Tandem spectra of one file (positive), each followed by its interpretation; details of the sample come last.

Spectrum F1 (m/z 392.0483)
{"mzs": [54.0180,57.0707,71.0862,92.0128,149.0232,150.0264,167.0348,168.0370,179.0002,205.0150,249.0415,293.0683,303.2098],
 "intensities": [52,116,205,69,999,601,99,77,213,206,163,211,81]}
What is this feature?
Unassigned. Eluted at 2082 s.

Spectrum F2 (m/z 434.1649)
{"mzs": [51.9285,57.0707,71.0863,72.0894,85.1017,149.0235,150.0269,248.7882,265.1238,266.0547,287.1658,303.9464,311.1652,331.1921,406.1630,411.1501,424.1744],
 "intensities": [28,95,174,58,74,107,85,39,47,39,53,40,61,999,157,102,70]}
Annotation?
Low-mass fragments fit 149.0235 C8H5O3+, 85.1017 C6H13+. Eluted at 2105 s.

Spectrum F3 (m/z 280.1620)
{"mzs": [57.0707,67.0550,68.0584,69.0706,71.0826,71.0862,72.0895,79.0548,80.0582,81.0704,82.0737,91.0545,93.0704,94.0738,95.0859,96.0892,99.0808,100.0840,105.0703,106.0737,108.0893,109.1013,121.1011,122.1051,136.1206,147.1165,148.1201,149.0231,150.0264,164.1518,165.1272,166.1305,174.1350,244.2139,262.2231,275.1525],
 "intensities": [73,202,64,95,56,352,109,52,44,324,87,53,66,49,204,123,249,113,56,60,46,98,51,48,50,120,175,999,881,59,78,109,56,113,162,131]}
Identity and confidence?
Ion C16H23O4+, likely [M+H]+ of C16H22O4; structure open. What was isolated is the M+1 isotope of that ion. Eluted at 2109 s.

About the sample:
Acquired on: Q Exactive
Material: sewage sludge
Method: iterative inclusion list acquisition
Study: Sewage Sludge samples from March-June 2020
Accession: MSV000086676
